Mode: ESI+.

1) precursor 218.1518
{92.049 , 19; 94.064 , 18; 106.064 , 63 C7H8N+; 118.064 , 57 C8H8N+; 120.043 , 999 C7H6NO+; 120.080 , 54 C8H10N+; 130.064 , 64 C9H8N+; 134.059 , 38; 144.079 , 36; 146.095 , 21; 148.111 , 71 C10H14N+; 156.080 , 44 C11H10N+; 158.095 , 176 C11H12N+; 160.111 , 17; 162.090 , 16; 164.106 , 32; 171.103 , 128 C12H13N+•; 172.111 , 43 C12H14N+; 176.106 , 34; 190.157 , 19; 200.141 , 516 C14H18N+; 218.152 , 799 C14H20NO+ (precursor)}
Annotation: Likely formula C14H19NO ([M+H]+, ion C14H20NO+). RT 4.4 min.

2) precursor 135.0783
{79.054 , 33; 91.053 , 111 C7H7+; 105.069 , 117 C8H9+; 107.085 , 999 C8H11+; 109.064 , 52 C7H9O+; 124.051 , 13; 135.079 , 116 C9H11O+ (precursor)}
Annotation: Likely formula C9H10O ([M+H]+, ion C9H11O+). RT 4.5 min.
Candidates for C9H10O [M+H]+, with the chance of each: Cinnamic alcohol, OCC=Cc1ccccc1, p=0.27; 2,4-Dimethylbenzaldehyde, Cc1ccc(C=O)c(C)c1, p=0.11; 2-but-1-en-3-yn-2-ylpent-2-enal, C#CC(=C)C(C=O)=CCC, p=0.03; none of these, p=0.59

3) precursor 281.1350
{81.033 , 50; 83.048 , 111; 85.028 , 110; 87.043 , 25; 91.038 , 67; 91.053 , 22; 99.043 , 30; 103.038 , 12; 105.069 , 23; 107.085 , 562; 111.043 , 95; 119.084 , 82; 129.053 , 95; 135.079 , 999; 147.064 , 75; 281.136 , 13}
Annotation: By mass alone: 119.084 C9H11+, 107.085 C8H11+, 91.038 C3H7O3+, 85.028 C4H5O2+. Tentative formulas, best first: C10H21N2O7+, score 0.14. RT 4.5 min.

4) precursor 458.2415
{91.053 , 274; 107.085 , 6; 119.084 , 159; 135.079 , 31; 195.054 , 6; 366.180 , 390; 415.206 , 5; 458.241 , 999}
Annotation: By mass alone: 119.084 C9H11+, 91.053 C7H7+. Often a marker: 91.053 (benzyl or tropylium); isomers are possible. RT 4.5 min.

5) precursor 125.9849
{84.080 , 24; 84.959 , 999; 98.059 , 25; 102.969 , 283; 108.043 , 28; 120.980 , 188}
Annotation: Likely calcium adduct ion: CaC3H4NO2+. RT 4.5 min.

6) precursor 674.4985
{81.069 , 22; 87.043 , 29; 97.064 , 38; 99.079 , 77 C6H11O+; 101.095 , 55 C6H13O+; 115.074 , 238 C6H11O2+; 117.090 , 999 C6H13O2+; 157.121 , 50 C9H17O2+; 159.137 , 29; 175.131 , 403 C9H19O3+; 233.172 , 147 C12H25O4+; 291.214 , 35; 349.256 , 19; 447.342 , 64; 448.346 , 20}
Annotation: [M+NH4]+ of C33H68O12, probably PPG (11), CC(O)COC(C)COC(C)COC(C)COC(C)COC(C)COC(C)COC(C)COC(C)COC(C)COC(C)CO. RT 4.6 min.
Candidates for C33H68O12 [M+NH4]+, with the chance of each: PPG (11), CC(O)COC(C)COC(C)COC(C)COC(C)COC(C)COC(C)COC(C)COC(C)COC(C)COC(C)CO, p=0.71; none of these, p=0.29

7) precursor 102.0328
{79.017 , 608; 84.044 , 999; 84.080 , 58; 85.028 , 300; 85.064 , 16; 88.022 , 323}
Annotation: Unassigned. RT 4.6 min.

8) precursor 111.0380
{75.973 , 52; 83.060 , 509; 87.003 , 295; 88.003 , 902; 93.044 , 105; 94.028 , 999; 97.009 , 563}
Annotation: Unknown. RT 4.7 min.

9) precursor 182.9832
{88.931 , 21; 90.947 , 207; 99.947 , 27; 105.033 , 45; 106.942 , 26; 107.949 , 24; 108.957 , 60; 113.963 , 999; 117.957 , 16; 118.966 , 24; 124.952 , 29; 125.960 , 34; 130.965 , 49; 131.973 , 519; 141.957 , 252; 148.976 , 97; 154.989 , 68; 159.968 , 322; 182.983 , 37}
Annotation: Likely inorganic or metal-containing ion. RT 4.7 min.

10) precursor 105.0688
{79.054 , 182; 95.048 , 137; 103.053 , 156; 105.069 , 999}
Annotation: Composition C8H9+; not identified further. RT 4.8 min.

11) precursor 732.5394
{81.069 , 16; 87.043 , 33; 97.064 , 39; 99.080 , 80 C6H11O+; 101.095 , 71 C6H13O+; 115.074 , 259 C6H11O2+; 117.090 , 999 C6H13O2+; 157.121 , 49 C9H17O2+; 159.137 , 27; 173.116 , 10; 175.131 , 421 C9H19O3+; 233.173 , 154 C12H25O4+; 251.183 , 11; 291.213 , 33; 349.256 , 14; 447.343 , 78; 448.346 , 20}
Annotation: [M+NH4]+ of C36H74O13, probably PPG (12), CC(O)COC(C)COC(C)COC(C)COC(C)COC(C)COC(C)COC(C)COC(C)COC(C)COC(C)COC(C)CO. Class: Organooxygen compounds. RT 4.8 min.
Candidates for C36H74O13 [M+NH4]+, with the chance of each: PPG (12), CC(O)COC(C)COC(C)COC(C)COC(C)COC(C)COC(C)COC(C)COC(C)COC(C)COC(C)COC(C)CO, p=0.89; none of these, p=0.11

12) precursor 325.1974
{111.043 , 55 C6H7O2+; 115.038 , 27; 125.058 , 13; 149.095 , 12; 153.053 , 97 C8H9O3+; 163.037 , 13; 163.110 , 19; 181.048 , 53 C9H9O4+; 181.120 , 32; 191.105 , 58 C12H15O2+; 209.115 , 999 C12H17O3+; 219.100 , 29; 237.110 , 789 C13H17O4+; 251.125 , 25; 269.136 , 172 C14H21O5+; 293.172 , 70 C17H25O4+; 325.199 , 38 C18H29O5+ (precursor)}
Annotation: Likely formula C18H28O5 ([M+H]+, ion C18H29O5+). RT 4.9 min.

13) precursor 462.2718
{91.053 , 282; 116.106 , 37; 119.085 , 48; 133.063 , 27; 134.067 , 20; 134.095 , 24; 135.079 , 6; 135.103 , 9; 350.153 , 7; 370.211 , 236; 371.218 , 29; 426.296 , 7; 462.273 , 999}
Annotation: By mass alone: 134.095 C9H12N+, 119.085 C9H11+, 91.053 C7H7+. Often a marker: 91.053 (benzyl or tropylium); isomers are possible. RT 4.9 min.

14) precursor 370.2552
{111.043 , 19; 115.038 , 18; 153.053 , 38; 181.048 , 38; 191.105 , 18; 209.115 , 659 C12H17O3+; 219.100 , 17; 220.078 , 52; 237.110 , 999; 251.127 , 25; 269.136 , 426 C14H21O5+; 293.172 , 252 C17H25O4+; 325.198 , 472 C18H29O5+}
Annotation: Tentative composition C20H36NO5+. This scan alone may not settle the call. RT 4.9 min.
Candidates for C20H32O5 [M+NH4]+, with the chance of each: PGI2, CCCCCC(O)C=CC1C(O)CC2OC(=CCCCC(=O)O)CC21, p=0.11; Prostaglandin E2, CCCCCC(O)C=CC1C(O)CC(=O)C1CC=CCCCC(=O)O, p=0.07; none of these, p=0.82

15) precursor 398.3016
{91.053 , 233 C7H7+; 116.106 , 13 C6H14NO+; 119.084 , 15 C9H11+; 148.111 , 14 C10H14N+; 300.193 , 25 C19H26NO2+; 306.240 , 190 C19H32NO2+; 357.144 , 86; 380.312 , 5; 398.302 , 999 C26H40NO2+ (precursor)}
Annotation: Likely formula C26H40NO2 ([M]+, ion C26H40NO2+). RT 4.9 min.
Candidates for C26H40NO2 [M]+, with the chance of each: CC(C)CC(C)(C)c1ccc(OCCOCC[N+](C)(C)Cc2ccccc2)cc1, p=0.24; none of these, p=0.76

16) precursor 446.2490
{91.053 , 51 C7H7+; 95.048 , 18; 113.059 , 89 C6H9O2+; 116.106 , 11; 119.084 , 57 C9H11+; 131.069 , 46 C6H11O3+; 133.064 , 999 C9H9O+; 135.079 , 18; 151.074 , 22; 223.131 , 14; 263.125 , 27; 281.135 , 185 C15H21O5+; 318.240 , 10; 354.198 , 31; 410.301 , 31}
Annotation: Likely formula C25H32O6 ([M+NH4]+, ion C25H36NO6+). RT 5.0 min.
Candidates for C25H32O6 [M+NH4]+, with the chance of each: Cc1ccc(C2OC3COC(c4ccc(C(C)C)cc4)OC3C(C(O)CO)O2)cc1C, p=0.18; Cc1ccc(C2OCC3OC(c4ccc(C(C)C)cc4)OC(C(O)CO)C3O2)cc1C, p=0.10; Cc1ccc(C2OC(C(O)CO)C3OC(c4ccc(C)c(C)c4)OC(C)C3O2)cc1C, p=0.05; none of these, p=0.67

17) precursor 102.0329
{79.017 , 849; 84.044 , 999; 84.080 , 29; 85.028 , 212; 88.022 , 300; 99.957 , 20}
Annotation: No annotation. RT 5.0 min.

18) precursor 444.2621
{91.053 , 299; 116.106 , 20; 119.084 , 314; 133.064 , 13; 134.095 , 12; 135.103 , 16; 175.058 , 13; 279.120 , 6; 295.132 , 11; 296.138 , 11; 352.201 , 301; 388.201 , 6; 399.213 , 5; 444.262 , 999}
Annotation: By mass alone: 119.084 C9H11+, 91.053 C7H7+. Often a marker: 91.053 (benzyl or tropylium); isomers are possible. RT 5.0 min.

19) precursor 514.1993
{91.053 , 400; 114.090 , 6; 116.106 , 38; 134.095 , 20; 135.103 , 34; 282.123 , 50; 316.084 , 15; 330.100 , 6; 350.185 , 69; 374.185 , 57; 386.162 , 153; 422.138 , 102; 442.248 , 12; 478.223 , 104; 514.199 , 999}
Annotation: By mass alone: 134.095 C9H12N+, 91.053 C7H7+. Often a marker: 91.053 (benzyl or tropylium); isomers are possible. RT 5.0 min.

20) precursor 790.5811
{75.044 , 10; 81.069 , 26; 87.043 , 54 C4H7O2+; 97.064 , 43 C6H9O+; 99.080 , 95 C6H11O+; 101.095 , 65 C6H13O+; 115.074 , 269 C6H11O2+; 117.090 , 999 C6H13O2+; 157.121 , 60 C9H17O2+; 159.137 , 28; 173.116 , 12; 175.131 , 431 C9H19O3+; 233.173 , 124 C12H25O4+; 291.214 , 30; 447.343 , 67; 448.347 , 21}
Annotation: [M+NH4]+ of C39H80O14, probably CC(O)COC(C)COC(C)COC(C)COC(C)COC(C)COC(C)COC(C)COC(C)COC(C)COC(C)COC(C)COC(C)CO. Class: Organooxygen compounds. RT 5.1 min.
Candidates for C39H80O14 [M+NH4]+, with the chance of each: CC(O)COC(C)COC(C)COC(C)COC(C)COC(C)COC(C)COC(C)COC(C)COC(C)COC(C)COC(C)COC(C)CO, p=0.76; none of these, p=0.24

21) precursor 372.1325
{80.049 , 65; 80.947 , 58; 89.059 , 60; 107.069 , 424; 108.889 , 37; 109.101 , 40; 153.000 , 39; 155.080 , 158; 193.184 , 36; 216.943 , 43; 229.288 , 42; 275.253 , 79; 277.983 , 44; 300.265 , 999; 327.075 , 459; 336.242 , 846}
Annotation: By mass alone: 107.069 C4H11O3+, 89.059 C4H9O2+, 80.049 C5H6N+. RT 5.1 min.

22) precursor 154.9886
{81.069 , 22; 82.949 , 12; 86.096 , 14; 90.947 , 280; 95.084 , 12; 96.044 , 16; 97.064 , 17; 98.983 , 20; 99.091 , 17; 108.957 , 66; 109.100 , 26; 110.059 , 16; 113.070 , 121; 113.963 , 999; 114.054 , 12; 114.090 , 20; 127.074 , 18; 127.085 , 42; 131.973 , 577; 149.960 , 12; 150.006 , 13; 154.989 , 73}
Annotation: Likely inorganic or metal-containing ion. RT 5.1 min.

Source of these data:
Sample origin: Homo sapiens
Instrument: Q Exactive
Preparation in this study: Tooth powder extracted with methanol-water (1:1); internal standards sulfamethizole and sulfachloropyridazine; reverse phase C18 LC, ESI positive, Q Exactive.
Run details: clinical group: no disease reported; extract: methanol-water (1:1); method: C18 reverse phase, ESI positive, Q Exactive; material: tooth powder
Project: phase2 1000 teeth
Accession: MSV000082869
